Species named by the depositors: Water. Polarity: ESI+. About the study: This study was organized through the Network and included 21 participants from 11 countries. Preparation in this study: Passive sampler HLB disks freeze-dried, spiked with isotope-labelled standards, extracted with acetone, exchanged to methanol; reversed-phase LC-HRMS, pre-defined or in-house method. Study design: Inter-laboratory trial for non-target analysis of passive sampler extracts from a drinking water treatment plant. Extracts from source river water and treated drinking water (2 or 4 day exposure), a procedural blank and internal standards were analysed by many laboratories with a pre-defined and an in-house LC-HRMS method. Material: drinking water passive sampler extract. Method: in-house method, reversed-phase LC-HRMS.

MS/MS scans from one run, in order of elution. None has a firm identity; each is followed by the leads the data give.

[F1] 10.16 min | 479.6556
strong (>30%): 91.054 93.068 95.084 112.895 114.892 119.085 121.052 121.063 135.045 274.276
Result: By mass alone: 119.085 C9H11+, 91.054 C7H7+. Possible markers: 91.054 (benzyl or tropylium).

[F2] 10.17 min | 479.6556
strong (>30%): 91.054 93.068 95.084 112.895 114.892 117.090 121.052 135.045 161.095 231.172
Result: By mass alone: 91.054 C7H7+. Possible markers: 91.054 (benzyl or tropylium).

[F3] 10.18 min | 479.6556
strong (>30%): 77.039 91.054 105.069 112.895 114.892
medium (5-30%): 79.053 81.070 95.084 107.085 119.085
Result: By mass alone: 119.085 C9H11+, 107.085 C8H11+, 91.054 C7H7+, 81.070 C6H9+. Possible markers: 91.054 (benzyl or tropylium).

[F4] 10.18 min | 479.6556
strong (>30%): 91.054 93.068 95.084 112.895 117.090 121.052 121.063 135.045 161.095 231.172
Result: By mass alone: 91.054 C7H7+. Possible markers: 91.054 (benzyl or tropylium).

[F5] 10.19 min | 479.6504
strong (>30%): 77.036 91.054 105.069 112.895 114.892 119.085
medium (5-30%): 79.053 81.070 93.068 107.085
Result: By mass alone: 119.085 C9H11+, 107.085 C8H11+, 91.054 C7H7+, 81.070 C6H9+. Possible markers: 91.054 (benzyl or tropylium).

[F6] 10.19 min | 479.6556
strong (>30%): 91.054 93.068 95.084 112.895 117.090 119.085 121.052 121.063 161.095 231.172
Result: By mass alone: 119.085 C9H11+, 91.054 C7H7+. Possible markers: 91.054 (benzyl or tropylium).

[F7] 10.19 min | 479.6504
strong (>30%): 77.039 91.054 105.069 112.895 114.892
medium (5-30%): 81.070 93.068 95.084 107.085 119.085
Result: By mass alone: 119.085 C9H11+, 107.085 C8H11+, 91.054 C7H7+, 81.070 C6H9+. Possible markers: 91.054 (benzyl or tropylium).

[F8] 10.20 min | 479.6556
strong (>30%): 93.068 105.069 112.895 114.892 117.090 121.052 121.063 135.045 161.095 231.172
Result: No annotation.

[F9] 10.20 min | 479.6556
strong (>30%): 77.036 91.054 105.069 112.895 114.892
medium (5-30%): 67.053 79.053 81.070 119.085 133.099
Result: By mass alone: 119.085 C9H11+, 91.054 C7H7+, 81.070 C6H9+. Possible markers: 91.054 (benzyl or tropylium).

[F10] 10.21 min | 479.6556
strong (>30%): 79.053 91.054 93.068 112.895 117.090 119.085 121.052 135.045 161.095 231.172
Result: By mass alone: 119.085 C9H11+, 91.054 C7H7+. Possible markers: 91.054 (benzyl or tropylium).

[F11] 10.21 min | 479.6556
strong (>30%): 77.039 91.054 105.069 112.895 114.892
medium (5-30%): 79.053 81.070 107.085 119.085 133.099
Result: By mass alone: 119.085 C9H11+, 107.085 C8H11+, 91.054 C7H7+, 81.070 C6H9+. Possible markers: 91.054 (benzyl or tropylium).

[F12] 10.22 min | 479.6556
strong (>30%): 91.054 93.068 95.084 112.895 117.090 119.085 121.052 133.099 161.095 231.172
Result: By mass alone: 119.085 C9H11+, 91.054 C7H7+. Possible markers: 91.054 (benzyl or tropylium).

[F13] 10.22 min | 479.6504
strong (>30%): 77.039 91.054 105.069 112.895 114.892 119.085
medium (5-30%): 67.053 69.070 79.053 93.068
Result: By mass alone: 119.085 C9H11+, 91.054 C7H7+, 69.070 C5H9+. Possible markers: 91.054 (benzyl or tropylium).

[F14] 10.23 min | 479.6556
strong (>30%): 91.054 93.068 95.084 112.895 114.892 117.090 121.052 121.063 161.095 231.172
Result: By mass alone: 91.054 C7H7+. Possible markers: 91.054 (benzyl or tropylium).

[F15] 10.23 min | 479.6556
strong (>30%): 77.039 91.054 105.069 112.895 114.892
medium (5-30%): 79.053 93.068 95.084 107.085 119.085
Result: By mass alone: 119.085 C9H11+, 107.085 C8H11+, 91.054 C7H7+. Possible markers: 91.054 (benzyl or tropylium).

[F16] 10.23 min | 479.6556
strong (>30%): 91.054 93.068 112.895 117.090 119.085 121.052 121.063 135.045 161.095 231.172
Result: By mass alone: 119.085 C9H11+, 91.054 C7H7+. Possible markers: 91.054 (benzyl or tropylium).

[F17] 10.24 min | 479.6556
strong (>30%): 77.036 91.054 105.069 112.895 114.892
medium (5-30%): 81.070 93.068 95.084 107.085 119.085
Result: By mass alone: 119.085 C9H11+, 107.085 C8H11+, 91.054 C7H7+, 81.070 C6H9+. Possible markers: 91.054 (benzyl or tropylium).

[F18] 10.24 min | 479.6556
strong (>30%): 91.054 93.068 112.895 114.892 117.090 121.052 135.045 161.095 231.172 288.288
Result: By mass alone: 91.054 C7H7+. Possible markers: 91.054 (benzyl or tropylium).

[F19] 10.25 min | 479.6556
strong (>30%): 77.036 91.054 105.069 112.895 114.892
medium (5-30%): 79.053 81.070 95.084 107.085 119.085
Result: By mass alone: 119.085 C9H11+, 107.085 C8H11+, 91.054 C7H7+, 81.070 C6H9+. Possible markers: 91.054 (benzyl or tropylium).

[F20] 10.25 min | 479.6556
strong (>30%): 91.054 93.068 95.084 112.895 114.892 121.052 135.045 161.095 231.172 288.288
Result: By mass alone: 91.054 C7H7+. Possible markers: 91.054 (benzyl or tropylium).

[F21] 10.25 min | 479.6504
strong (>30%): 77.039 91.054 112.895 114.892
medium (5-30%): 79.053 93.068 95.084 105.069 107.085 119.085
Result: By mass alone: 119.085 C9H11+, 107.085 C8H11+, 91.054 C7H7+. Possible markers: 91.054 (benzyl or tropylium).

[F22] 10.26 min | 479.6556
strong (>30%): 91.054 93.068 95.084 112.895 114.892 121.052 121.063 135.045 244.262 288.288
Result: By mass alone: 91.054 C7H7+. Possible markers: 91.054 (benzyl or tropylium).

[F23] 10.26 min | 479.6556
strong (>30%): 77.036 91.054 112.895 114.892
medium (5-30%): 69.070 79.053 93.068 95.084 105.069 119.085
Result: By mass alone: 119.085 C9H11+, 91.054 C7H7+, 69.070 C5H9+. Possible markers: 91.054 (benzyl or tropylium).

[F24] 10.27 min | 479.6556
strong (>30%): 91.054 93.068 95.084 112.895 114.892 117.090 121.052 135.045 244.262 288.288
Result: By mass alone: 91.054 C7H7+. Possible markers: 91.054 (benzyl or tropylium).

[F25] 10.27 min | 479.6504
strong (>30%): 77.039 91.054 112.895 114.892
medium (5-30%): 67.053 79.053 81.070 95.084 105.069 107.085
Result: By mass alone: 107.085 C8H11+, 91.054 C7H7+, 81.070 C6H9+. Possible markers: 91.054 (benzyl or tropylium).

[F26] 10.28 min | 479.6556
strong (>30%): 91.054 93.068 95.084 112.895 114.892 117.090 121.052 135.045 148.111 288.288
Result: By mass alone: 91.054 C7H7+. Possible markers: 91.054 (benzyl or tropylium).

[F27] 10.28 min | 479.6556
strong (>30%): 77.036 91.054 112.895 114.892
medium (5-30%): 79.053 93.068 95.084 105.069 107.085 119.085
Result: By mass alone: 119.085 C9H11+, 107.085 C8H11+, 91.054 C7H7+. Possible markers: 91.054 (benzyl or tropylium).

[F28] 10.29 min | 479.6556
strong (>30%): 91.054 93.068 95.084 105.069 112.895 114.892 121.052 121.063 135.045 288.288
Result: By mass alone: 91.054 C7H7+. Possible markers: 91.054 (benzyl or tropylium).

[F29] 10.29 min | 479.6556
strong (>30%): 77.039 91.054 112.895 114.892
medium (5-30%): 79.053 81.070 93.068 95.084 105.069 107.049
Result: By mass alone: 107.049 C7H7O+, 91.054 C7H7+, 81.070 C6H9+. Possible markers: 91.054 (benzyl or tropylium).

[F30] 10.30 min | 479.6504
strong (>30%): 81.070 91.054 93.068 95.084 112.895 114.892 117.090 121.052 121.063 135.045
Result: By mass alone: 91.054 C7H7+, 81.070 C6H9+. Possible markers: 91.054 (benzyl or tropylium).
